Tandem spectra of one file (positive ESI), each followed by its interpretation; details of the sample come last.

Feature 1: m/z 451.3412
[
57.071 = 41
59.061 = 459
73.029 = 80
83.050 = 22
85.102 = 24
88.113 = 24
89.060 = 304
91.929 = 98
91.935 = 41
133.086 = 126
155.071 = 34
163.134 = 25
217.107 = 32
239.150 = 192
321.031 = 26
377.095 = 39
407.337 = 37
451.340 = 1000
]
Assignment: Fragments with one fitting formula: 163.134 C8H19O3+, 89.060 C4H9O2+, 88.113 C5H14N+, 85.102 C6H13+, 73.029 C3H5O2+, 59.061 C2H7N2+, 57.071 C4H9+. Commonly read as 89.060 (polyethylene glycol unit), though other structures fit. tR 4.8 min.

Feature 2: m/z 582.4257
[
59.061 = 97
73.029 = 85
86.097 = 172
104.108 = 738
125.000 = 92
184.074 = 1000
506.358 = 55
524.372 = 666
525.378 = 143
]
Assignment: Fragments with one fitting formula: 104.108 C5H14NO+, 86.097 C5H12N+, 73.029 C3H5O2+, 59.061 C2H7N2+. Commonly read as 104.108 (choline), though other structures fit. tR 4.9 min.

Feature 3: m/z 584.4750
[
59.061 = 419
71.086 = 48 (C5H11+)
73.029 = 171 (C3H5O2+)
88.113 = 1000
89.060 = 883 (C4H9O2+)
91.927 = 49
91.933 = 130
102.128 = 42
133.086 = 495 (C6H13O3+)
177.113 = 120 (C8H17O4+)
371.229 = 457 (C16H35O9+)
]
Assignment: The ion is C30H66NO9+. Likely class: Organooxygen compounds. A better scan would help confirm this. Confidence 0.94. tR 4.7 min.

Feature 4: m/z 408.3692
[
59.061 = 80
89.061 = 795
91.930 = 92
107.071 = 68 (C4H11O3+)
133.086 = 303
195.123 = 1000 (C8H19O5+)
196.126 = 67
]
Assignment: [M+NH4]+ of C22H46O5; a weak lead is 2-[2-[2-(2-tetradecoxyethoxy)ethoxy]ethoxy]ethanol, CCCCCCCCCCCCCCOCCOCCOCCOCCO or something close to it. Likely class: Organooxygen compounds. Confidence 0.62. tR 4.9 min.
Ranked candidates for C22H46O5 [M+NH4]+: 2-[2-[2-(2-tetradecoxyethoxy)ethoxy]ethoxy]ethanol, CCCCCCCCCCCCCCOCCOCCOCCOCCO 0.62; something else 0.38

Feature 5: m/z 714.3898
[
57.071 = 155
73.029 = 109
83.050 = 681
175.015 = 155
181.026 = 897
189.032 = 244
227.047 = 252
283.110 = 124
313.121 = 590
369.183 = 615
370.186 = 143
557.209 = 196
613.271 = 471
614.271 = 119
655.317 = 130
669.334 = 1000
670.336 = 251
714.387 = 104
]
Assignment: Mass differences fit C2H7N to 669.334, C3H9N to 655.317. Fragments with one fitting formula: 73.029 C3H5O2+, 57.071 C4H9+. Ranked ion formulas (unconfirmed): C45H52N3O5+ 0.19. tR 4.8 min.

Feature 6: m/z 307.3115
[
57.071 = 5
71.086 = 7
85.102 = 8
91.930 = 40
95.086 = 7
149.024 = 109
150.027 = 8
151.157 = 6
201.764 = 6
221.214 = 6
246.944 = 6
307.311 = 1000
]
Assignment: Fragments with one fitting formula: 95.086 C7H11+, 85.102 C6H13+, 71.086 C5H11+. tR 4.9 min.

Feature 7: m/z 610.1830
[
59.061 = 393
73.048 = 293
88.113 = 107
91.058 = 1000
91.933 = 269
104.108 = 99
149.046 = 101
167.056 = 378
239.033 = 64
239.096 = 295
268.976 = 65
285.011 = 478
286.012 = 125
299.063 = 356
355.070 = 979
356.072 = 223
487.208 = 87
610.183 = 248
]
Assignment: Likely siloxane background ion. Confidence 0.95. tR 4.9 min.

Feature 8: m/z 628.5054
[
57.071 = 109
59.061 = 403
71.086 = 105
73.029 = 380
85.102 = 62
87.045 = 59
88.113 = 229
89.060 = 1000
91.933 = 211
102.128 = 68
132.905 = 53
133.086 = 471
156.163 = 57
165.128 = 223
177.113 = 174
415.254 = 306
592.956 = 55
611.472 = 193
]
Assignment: Fragments with one fitting formula: 102.128 C6H16N+, 89.060 C4H9O2+, 88.113 C5H14N+, 87.045 C4H7O2+, 85.102 C6H13+, 73.029 C3H5O2+, 71.086 C5H11+, 59.061 C2H7N2+, 57.071 C4H9+. Commonly read as 89.060 (polyethylene glycol unit), though other structures fit. tR 4.7 min.

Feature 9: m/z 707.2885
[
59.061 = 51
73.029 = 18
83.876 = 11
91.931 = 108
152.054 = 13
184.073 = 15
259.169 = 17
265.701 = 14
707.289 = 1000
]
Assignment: Tentative composition C34H54KO9P2+. This ion alone may not settle the call. tR 4.8 min.

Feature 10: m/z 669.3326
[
57.071 = 120 (C4H9+)
83.050 = 742 (C5H7O+)
147.117 = 133 (C11H15+)
175.016 = 101 (C6H8O4P+)
181.026 = 1000 (C5H10O5P+)
189.032 = 349 (C7H10O4P+)
227.047 = 227 (C10H12O4P+)
241.063 = 54 (C11H14O4P+)
245.094 = 86 (C11H18O4P+)
283.110 = 131 (C14H20O4P+)
313.120 = 547 (C15H22O5P+)
314.124 = 57
369.183 = 536 (C19H30O5P+)
370.187 = 81
557.208 = 177 (C26H39O9P2+)
613.270 = 447 (C30H47O9P2+)
614.273 = 102
669.333 = 752 (precursor)
]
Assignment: C34H55O9P2+; most likely C34H54O9P2 as [M+H]+. No structure assigned. Confidence 0.85. tR 4.8 min.
Ranked candidates for C34H54O9P2 [M+H]+: COP(=O)(OCC1(CO)COP(=O)(Oc2ccc(C(C)(C)C)cc2C(C)(C)C)OC1)Oc1ccc(C(C)(C)C)cc1C(C)(C)C (in silico) 0.19; something else 0.81

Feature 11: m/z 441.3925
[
57.071 = 473 (C4H9+)
59.061 = 1000
71.086 = 439 (C5H11+)
81.070 = 52 (C6H9+)
83.050 = 48 (C5H7O+)
85.102 = 217 (C6H13+)
88.113 = 771
89.061 = 49
91.932 = 212
101.061 = 370 (C5H9O2+)
102.129 = 60
111.045 = 492 (C6H7O2+)
116.053 = 61
129.055 = 474 (C6H9O3+)
147.065 = 305 (C6H11O4+)
241.181 = 66 (C14H25O3+)
252.310 = 40
311.258 = 52 (C19H35O3+)
]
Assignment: C27H53O4+; most likely C27H52O4 as [M+H]+. No structure assigned. Likely class: Fatty Acyls. Confidence 0.89. tR 4.9 min.
Ranked candidates for C27H52O4 [M+H]+: CCCCCCCCCCCCCOC(=O)CCCCC(=O)OCCCCCCCC (in silico) 0.14; something else 0.86

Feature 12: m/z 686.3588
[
73.048 = 284
83.050 = 577 (C5H7O+)
91.058 = 413
167.056 = 119 (C5H11O6+)
181.026 = 637 (C5H10O5P+)
189.032 = 192 (C7H10O4P+)
195.042 = 524 (C6H12O5P+)
225.043 = 120 (C13H7NO3+•)
227.046 = 141
283.109 = 120 (C14H20O4P+)
313.121 = 397 (C15H22O5P+)
369.184 = 486 (C19H30O5P+)
430.090 = 116
431.088 = 116
557.207 = 196 (C26H39O9P2+)
613.270 = 384 (C30H47O9P2+)
669.333 = 1000 (C34H55O9P2+)
670.337 = 249
]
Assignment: Tentative composition C34H58NO9P2+. Confidence 0.67. tR 5.0 min.

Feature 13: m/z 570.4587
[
59.061 = 858
73.029 = 73 (C3H5O2+)
73.066 = 41 (C4H9O+)
74.097 = 47
87.044 = 50 (C4H7O2+)
88.113 = 324
89.060 = 1000 (C4H9O2+)
90.064 = 44
91.927 = 78
91.933 = 156
133.086 = 405 (C6H13O3+)
177.113 = 75 (C8H17O4+)
227.202 = 54 (C14H27O2+)
371.229 = 481 (C16H35O9+)
475.768 = 42
570.459 = 213 (precursor)
]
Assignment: Tentative composition C29H64NO9+. This spectrum alone may not be enough to confirm it. Confidence 0.61. tR 4.8 min.

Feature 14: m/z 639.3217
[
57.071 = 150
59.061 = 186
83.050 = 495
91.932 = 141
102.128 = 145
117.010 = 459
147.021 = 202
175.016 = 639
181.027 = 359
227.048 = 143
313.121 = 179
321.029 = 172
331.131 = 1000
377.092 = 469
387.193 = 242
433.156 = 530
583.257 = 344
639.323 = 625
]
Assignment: Fragments with one fitting formula: 102.128 C6H16N+, 59.061 C2H7N2+, 57.071 C4H9+. tR 4.8 min.

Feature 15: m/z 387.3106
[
57.034 = 673 (C3H5O+)
57.071 = 540 (C4H9+)
59.061 = 221
67.055 = 211 (C5H7+)
71.086 = 593 (C5H11+)
75.045 = 1000 (C3H7O2+)
81.071 = 328 (C6H9+)
83.086 = 259 (C6H11+)
85.102 = 341 (C6H13+)
89.060 = 210
91.933 = 119
95.086 = 446 (C7H11+)
109.102 = 283 (C8H13+)
123.118 = 105 (C9H15+)
131.071 = 452 (C6H11O3+)
239.238 = 336 (C16H31O+)
371.227 = 205
387.312 = 598 (precursor)
]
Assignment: C22H43O5+; most likely C22H42O5 as [M+H]+. No structure assigned. Confidence 0.83. tR 4.9 min.

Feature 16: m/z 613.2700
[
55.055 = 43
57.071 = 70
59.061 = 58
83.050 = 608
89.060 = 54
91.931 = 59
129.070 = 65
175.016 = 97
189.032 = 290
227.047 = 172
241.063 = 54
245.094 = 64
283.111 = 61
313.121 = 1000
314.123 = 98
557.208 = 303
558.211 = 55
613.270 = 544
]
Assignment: Mass differences fit C4H8 to 557.208. Fragments with one fitting formula: 129.070 C10H9+, 89.060 C4H9O2+, 59.061 C2H7N2+, 57.071 C4H9+. tR 4.8 min.

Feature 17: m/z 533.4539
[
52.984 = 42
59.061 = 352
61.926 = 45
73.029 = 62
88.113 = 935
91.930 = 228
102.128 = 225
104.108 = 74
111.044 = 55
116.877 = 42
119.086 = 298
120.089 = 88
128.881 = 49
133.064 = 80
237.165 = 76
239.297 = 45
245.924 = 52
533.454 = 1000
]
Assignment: The ion is C32H62NaO4+. This ion alone may not settle the call. Some main peaks are unassigned, so the spectrum may be mixed. tR 4.7 min.

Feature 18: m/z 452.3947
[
89.060 = 1000
133.086 = 450
151.097 = 52 (C6H15O4+)
177.112 = 73
239.149 = 985 (C10H23O6+)
240.153 = 90
]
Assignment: Likely CCCCCCCCCCCCCCOCCOCCOCCOCCOCCO or a close isomer (C24H50O6, [M+NH4]+). Likely class: Organooxygen compounds. Confidence 0.74. tR 4.9 min.
Ranked candidates for C24H50O6 [M+NH4]+: CCCCCCCCCCCCCCOCCOCCOCCOCCOCCO 0.74; something else 0.26

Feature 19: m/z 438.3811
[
59.061 = 98
89.060 = 280
102.128 = 1000
133.086 = 132
239.149 = 260 (C10H23O6+)
]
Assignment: Tentative composition C23H52NO6+. Likely class: Organooxygen compounds. Confidence 0.76. tR 4.9 min.

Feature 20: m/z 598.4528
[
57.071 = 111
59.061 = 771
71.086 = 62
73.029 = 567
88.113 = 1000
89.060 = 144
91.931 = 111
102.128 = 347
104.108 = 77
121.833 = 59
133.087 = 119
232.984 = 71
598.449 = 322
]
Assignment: Fragments with one fitting formula: 104.108 C5H14NO+, 102.128 C6H16N+, 89.060 C4H9O2+, 88.113 C5H14N+, 73.029 C3H5O2+, 71.086 C5H11+, 59.061 C2H7N2+, 57.071 C4H9+. tR 5.0 min.

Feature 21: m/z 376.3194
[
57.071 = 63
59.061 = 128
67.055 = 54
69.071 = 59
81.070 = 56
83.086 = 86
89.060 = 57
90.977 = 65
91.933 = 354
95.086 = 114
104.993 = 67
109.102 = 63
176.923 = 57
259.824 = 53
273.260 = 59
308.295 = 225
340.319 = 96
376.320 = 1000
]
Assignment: Fragments with one fitting formula: 109.102 C8H13+, 95.086 C7H11+, 89.060 C4H9O2+, 83.086 C6H11+, 81.070 C6H9+, 69.071 C5H9+, 67.055 C5H7+, 59.061 C2H7N2+, 57.071 C4H9+. Commonly read as 89.060 (polyethylene glycol unit), though other structures fit. tR 5.0 min.

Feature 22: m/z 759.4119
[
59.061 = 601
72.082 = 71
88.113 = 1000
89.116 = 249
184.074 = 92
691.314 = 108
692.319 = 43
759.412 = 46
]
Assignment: Fragments with one fitting formula: 88.113 C5H14N+, 72.082 C4H10N+, 59.061 C2H7N2+. tR 4.9 min.

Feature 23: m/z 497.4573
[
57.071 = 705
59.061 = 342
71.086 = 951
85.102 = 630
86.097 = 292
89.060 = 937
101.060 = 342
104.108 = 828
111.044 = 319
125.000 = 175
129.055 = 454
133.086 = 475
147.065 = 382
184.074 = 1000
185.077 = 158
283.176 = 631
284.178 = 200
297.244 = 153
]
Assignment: Fragments with one fitting formula: 104.108 C5H14NO+, 89.060 C4H9O2+, 86.097 C5H12N+, 85.102 C6H13+, 71.086 C5H11+, 59.061 C2H7N2+, 57.071 C4H9+. Commonly read as 104.108 (choline), 89.060 (polyethylene glycol unit), though other structures fit. tR 4.8 min.

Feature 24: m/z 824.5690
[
59.061 = 341
81.071 = 83 (C6H9+)
89.060 = 79 (C4H9O2+)
91.930 = 102
104.032 = 65
123.129 = 63
156.042 = 84
309.280 = 1000
310.282 = 92
342.210 = 68 (C21H28NO3+)
346.994 = 72
539.256 = 63
]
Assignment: Tentative composition C40H83NNaO14+. This ion alone may not settle the call. Confidence 0.56. tR 4.9 min.

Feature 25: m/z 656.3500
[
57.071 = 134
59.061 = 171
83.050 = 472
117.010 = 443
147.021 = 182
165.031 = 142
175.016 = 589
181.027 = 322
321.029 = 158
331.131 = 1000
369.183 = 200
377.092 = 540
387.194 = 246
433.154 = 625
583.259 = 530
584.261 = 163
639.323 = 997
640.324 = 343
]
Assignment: Mass differences fit NH3 to 639.323. Fragments with one fitting formula: 59.061 C2H7N2+, 57.071 C4H9+. tR 4.8 min.

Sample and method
Sample origin: Homo sapiens
Instrument: Q-Exactive
Preparation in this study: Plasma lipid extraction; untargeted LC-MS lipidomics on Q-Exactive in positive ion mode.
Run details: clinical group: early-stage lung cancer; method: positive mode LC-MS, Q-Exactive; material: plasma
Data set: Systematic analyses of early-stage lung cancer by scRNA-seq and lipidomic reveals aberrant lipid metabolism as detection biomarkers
